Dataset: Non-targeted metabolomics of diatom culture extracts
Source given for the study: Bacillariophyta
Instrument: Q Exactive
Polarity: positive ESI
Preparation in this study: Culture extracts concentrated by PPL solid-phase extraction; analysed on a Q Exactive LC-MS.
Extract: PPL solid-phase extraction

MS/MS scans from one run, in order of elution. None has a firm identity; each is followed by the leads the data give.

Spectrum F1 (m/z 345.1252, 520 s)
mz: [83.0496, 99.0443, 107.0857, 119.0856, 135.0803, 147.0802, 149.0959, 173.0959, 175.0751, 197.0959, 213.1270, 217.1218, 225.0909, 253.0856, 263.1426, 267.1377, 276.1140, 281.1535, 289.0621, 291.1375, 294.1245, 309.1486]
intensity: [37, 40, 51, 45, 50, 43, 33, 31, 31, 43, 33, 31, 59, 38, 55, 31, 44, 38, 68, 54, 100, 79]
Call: Losses from the precursor: HCl to 309.1486, C4H8 to 289.0621. Low-mass fragments fit 173.0959 C12H13O+, 147.0802 C10H11O+, 119.0856 C9H11+, 107.0857 C8H11+, 99.0443 C5H7O2+, 83.0496 C5H7O+. Candidate ion formulas, none certain: C20H22ClO3+ (score 0.29, explains 100%). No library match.

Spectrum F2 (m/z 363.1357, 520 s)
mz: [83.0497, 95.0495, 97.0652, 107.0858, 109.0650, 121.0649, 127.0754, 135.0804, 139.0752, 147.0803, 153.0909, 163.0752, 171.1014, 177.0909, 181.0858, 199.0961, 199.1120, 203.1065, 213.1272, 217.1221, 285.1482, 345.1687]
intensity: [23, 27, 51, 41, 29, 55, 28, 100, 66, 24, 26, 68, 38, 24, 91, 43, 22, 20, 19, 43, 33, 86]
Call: Ion formula probably C21H24KO3+. Another ion of the same compound would help confirm this.
Peaks: 285.1482 C18H21O3+; 217.1221 C14H17O2+; 213.1272 C15H17O+; 203.1065 C13H15O2+; 199.1120 C14H15O+; 181.0858 C10H13O3+; 177.0909 C11H13O2+; 171.1014 C9H15O3+; 163.0752 C10H11O2+; 153.0909 C9H13O2+; 147.0803 C10H11O+; 139.0752 C8H11O2+; 127.0754 C7H11O2+; 121.0649 C8H9O+; 109.0650 C7H9O+; 107.0858 C8H11+; 97.0652 C6H9O+; 95.0495 C6H7O+; 83.0497 C5H7O+

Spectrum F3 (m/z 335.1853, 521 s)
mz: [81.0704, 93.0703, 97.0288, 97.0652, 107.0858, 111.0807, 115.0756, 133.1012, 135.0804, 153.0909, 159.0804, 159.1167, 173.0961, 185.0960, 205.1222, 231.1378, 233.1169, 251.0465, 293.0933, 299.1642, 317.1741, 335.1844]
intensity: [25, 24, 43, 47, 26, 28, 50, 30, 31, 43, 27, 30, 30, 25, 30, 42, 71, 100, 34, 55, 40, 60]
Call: Ion formula C19H27O5+; adduct and structure open.
Peaks: 335.1844 C19H27O5+ (precursor); 317.1741 C19H25O4+; 299.1642 C19H23O3+; 233.1169 C14H17O3+; 231.1378 C15H19O2+; 205.1222 C13H17O2+; 185.0960 C13H13O+; 173.0961 C12H13O+; 159.1167 C12H15+; 159.0804 C11H11O+; 153.0909 C9H13O2+; 115.0756 C6H11O2+; 111.0807 C7H11O+; 107.0858 C8H11+; 97.0652 C6H9O+; 97.0288 C5H5O2+; 93.0703 C7H9+; 81.0704 C6H9+

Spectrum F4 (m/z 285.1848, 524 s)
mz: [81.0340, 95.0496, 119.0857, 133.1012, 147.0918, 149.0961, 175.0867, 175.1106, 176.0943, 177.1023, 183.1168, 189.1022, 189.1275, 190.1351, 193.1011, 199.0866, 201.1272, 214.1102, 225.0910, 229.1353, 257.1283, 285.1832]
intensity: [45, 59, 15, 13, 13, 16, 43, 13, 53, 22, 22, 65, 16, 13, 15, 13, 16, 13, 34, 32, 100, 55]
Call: Ion formula probably C19H25O2+. A better scan would help confirm this.

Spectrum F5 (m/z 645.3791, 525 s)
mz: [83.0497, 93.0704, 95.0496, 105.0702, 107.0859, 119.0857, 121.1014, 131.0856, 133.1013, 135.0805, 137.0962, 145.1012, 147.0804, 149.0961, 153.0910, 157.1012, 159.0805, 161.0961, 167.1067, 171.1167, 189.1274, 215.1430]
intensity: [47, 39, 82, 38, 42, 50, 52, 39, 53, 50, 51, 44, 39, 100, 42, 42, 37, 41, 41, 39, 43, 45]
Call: Ion formula probably C40H53O7+.
Peaks: 215.1430 C15H19O+; 189.1274 C13H17O+; 171.1167 C13H15+; 167.1067 C10H15O2+; 161.0961 C11H13O+; 159.0805 C11H11O+; 157.1012 C12H13+; 153.0910 C9H13O2+; 147.0804 C10H11O+; 137.0962 C9H13O+; 131.0856 C10H11+; 119.0857 C9H11+; 107.0859 C8H11+; 105.0702 C8H9+; 95.0496 C6H7O+; 93.0704 C7H9+; 83.0497 C5H7O+

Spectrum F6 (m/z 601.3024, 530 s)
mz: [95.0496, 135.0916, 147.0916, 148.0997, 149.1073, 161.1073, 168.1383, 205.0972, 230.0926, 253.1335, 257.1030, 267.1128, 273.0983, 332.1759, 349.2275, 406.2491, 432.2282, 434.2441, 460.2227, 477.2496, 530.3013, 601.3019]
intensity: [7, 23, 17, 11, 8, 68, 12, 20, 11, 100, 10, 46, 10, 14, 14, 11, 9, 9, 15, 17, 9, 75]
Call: Low-mass fragments fit 168.1383 C10H18NO+, 161.1073 C10H13N2+, 147.0916 C9H11N2+, 95.0496 C6H7O+. Candidate ion formulas, none certain: C34H41N4O6+ (score 0.17, explains 100%). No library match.

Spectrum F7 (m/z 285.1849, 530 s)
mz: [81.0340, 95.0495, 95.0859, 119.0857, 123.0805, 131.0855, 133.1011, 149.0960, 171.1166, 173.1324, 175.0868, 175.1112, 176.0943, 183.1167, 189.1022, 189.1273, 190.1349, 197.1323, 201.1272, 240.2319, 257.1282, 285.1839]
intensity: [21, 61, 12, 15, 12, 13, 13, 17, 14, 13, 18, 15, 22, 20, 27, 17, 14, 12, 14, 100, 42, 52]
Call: Ion formula probably C19H25O2+.
Peaks: 285.1839 C19H25O2+ (precursor); 201.1272 C14H17O+; 197.1323 C15H17+; 190.1349 C13H18O+•; 189.1273 C13H17O+; 183.1167 C14H15+; 175.1112 C12H15O+; 173.1324 C13H17+; 171.1166 C13H15+; 131.0855 C10H11+; 119.0857 C9H11+; 95.0859 C7H11+; 95.0495 C6H7O+; 81.0340 C5H5O+

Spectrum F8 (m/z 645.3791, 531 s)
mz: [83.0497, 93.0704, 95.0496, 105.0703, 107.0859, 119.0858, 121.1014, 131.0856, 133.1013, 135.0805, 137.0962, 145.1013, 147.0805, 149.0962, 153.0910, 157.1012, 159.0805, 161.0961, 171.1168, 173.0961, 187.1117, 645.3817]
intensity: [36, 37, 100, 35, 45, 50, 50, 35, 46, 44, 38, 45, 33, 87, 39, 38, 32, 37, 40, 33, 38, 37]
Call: Ion formula probably C40H53O7+.
Peaks: 645.3817 C40H53O7+ (precursor); 187.1117 C13H15O+; 173.0961 C12H13O+; 171.1168 C13H15+; 161.0961 C11H13O+; 159.0805 C11H11O+; 157.1012 C12H13+; 153.0910 C9H13O2+; 147.0805 C10H11O+; 137.0962 C9H13O+; 131.0856 C10H11+; 119.0858 C9H11+; 107.0859 C8H11+; 105.0703 C8H9+; 95.0496 C6H7O+; 93.0704 C7H9+; 83.0497 C5H7O+

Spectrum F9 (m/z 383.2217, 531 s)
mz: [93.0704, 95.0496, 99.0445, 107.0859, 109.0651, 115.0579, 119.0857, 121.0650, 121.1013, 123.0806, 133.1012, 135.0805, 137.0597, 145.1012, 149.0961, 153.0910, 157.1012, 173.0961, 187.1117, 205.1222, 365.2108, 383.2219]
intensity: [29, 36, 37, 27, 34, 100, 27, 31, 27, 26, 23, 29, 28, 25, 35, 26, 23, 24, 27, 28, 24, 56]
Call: C24H31O4+; most likely C24H30O4 as [M+H]+. No structure assigned.
Peaks: 383.2219 C24H31O4+ (precursor); 365.2108 C24H29O3+; 205.1222 C13H17O2+; 187.1117 C13H15O+; 173.0961 C12H13O+; 157.1012 C12H13+; 153.0910 C9H13O2+; 137.0597 C8H9O2+; 121.0650 C8H9O+; 119.0857 C9H11+; 109.0651 C7H9O+; 107.0859 C8H11+; 99.0445 C5H7O2+; 95.0496 C6H7O+; 93.0704 C7H9+

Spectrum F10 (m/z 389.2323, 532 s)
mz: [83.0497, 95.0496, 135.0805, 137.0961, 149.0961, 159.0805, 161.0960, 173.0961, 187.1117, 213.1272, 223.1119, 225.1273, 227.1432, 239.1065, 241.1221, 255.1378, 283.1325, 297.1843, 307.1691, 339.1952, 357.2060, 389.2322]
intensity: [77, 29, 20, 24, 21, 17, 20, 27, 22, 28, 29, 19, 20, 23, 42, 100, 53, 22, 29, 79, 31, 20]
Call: C23H33O5+; most likely C23H32O5 as [M+H]+. No structure assigned.
Peaks: 389.2322 C23H33O5+ (precursor); 357.2060 C22H29O4+; 339.1952 C22H27O3+; 307.1691 C21H23O2+; 297.1843 C20H25O2+; 255.1378 C17H19O2+; 241.1221 C16H17O2+; 227.1432 C16H19O+; 225.1273 C16H17O+; 213.1272 C15H17O+; 187.1117 C13H15O+; 173.0961 C12H13O+; 161.0960 C11H13O+; 159.0805 C11H11O+; 137.0961 C9H13O+; 95.0496 C6H7O+; 83.0497 C5H7O+

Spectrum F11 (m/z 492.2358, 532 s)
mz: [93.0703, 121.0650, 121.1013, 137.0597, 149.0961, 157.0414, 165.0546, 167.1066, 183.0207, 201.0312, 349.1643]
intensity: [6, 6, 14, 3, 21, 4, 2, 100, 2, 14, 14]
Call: Low-mass fragments fit 121.0650 C8H9O+, 93.0703 C7H9+. Candidate ion formulas, none certain: C22H39NO9P+ (score 0.41, explains 100%); C27H35NNaO6+ (score 0.08, explains 96%). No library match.

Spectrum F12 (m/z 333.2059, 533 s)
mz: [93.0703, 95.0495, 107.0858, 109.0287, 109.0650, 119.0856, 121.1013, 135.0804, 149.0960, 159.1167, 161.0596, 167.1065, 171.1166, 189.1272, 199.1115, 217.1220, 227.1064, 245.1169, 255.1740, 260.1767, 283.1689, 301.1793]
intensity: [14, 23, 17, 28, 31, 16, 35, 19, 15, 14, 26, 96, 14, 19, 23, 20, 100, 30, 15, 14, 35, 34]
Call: Ion formula C20H29O4+; adduct and structure open.
Peaks: 301.1793 C19H25O3+; 283.1689 C19H23O2+; 260.1767 C17H24O2+•; 255.1740 C18H23O+; 245.1169 C15H17O3+; 217.1220 C14H17O2+; 199.1115 C14H15O+; 189.1272 C13H17O+; 171.1166 C13H15+; 167.1065 C10H15O2+; 161.0596 C10H9O2+; 159.1167 C12H15+; 119.0856 C9H11+; 109.0650 C7H9O+; 109.0287 C6H5O2+; 107.0858 C8H11+; 95.0495 C6H7O+; 93.0703 C7H9+

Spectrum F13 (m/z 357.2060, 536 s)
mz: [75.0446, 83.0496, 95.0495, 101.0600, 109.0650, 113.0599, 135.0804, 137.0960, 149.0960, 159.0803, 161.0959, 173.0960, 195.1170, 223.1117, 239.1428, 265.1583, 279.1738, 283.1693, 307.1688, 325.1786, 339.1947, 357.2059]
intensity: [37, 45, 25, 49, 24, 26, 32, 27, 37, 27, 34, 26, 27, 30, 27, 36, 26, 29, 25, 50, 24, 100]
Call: Ion formula C22H29O4+; adduct and structure open.
Peaks: 357.2059 C22H29O4+ (precursor); 307.1688 C21H23O2+; 283.1693 C19H23O2+; 279.1738 C20H23O+; 265.1583 C19H21O+; 239.1428 C17H19O+; 223.1117 C16H15O+; 195.1170 C15H15+; 173.0960 C12H13O+; 161.0959 C11H13O+; 159.0803 C11H11O+; 137.0960 C9H13O+; 113.0599 C6H9O2+; 109.0650 C7H9O+; 101.0600 C5H9O2+; 95.0495 C6H7O+; 83.0496 C5H7O+; 75.0446 C3H7O2+

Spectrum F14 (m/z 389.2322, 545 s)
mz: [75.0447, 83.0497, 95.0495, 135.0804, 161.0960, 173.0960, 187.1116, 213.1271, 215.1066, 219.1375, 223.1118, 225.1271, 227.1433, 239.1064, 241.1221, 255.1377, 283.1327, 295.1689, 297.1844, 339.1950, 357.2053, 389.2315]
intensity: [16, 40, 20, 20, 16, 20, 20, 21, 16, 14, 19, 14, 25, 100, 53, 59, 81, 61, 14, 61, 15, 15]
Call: C23H33O5+; most likely C23H32O5 as [M+H]+. No structure assigned.
Peaks: 389.2315 C23H33O5+ (precursor); 357.2053 C22H29O4+; 339.1950 C22H27O3+; 297.1844 C20H25O2+; 295.1689 C20H23O2+; 255.1377 C17H19O2+; 241.1221 C16H17O2+; 227.1433 C16H19O+; 225.1271 C16H17O+; 219.1375 C14H19O2+; 215.1066 C14H15O2+; 213.1271 C15H17O+; 187.1116 C13H15O+; 173.0960 C12H13O+; 161.0960 C11H13O+; 95.0495 C6H7O+; 83.0497 C5H7O+; 75.0447 C3H7O2+

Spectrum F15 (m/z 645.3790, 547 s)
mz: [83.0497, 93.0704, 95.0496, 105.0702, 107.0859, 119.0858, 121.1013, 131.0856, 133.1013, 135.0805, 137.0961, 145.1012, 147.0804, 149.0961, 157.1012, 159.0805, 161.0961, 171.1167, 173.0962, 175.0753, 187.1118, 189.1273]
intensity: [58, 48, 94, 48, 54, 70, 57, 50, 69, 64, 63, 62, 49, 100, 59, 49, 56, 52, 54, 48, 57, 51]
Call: Ion formula probably C40H53O7+.
Peaks: 189.1273 C13H17O+; 187.1118 C13H15O+; 175.0753 C11H11O2+; 173.0962 C12H13O+; 171.1167 C13H15+; 161.0961 C11H13O+; 159.0805 C11H11O+; 157.1012 C12H13+; 147.0804 C10H11O+; 137.0961 C9H13O+; 131.0856 C10H11+; 119.0858 C9H11+; 107.0859 C8H11+; 105.0702 C8H9+; 95.0496 C6H7O+; 93.0704 C7H9+; 83.0497 C5H7O+
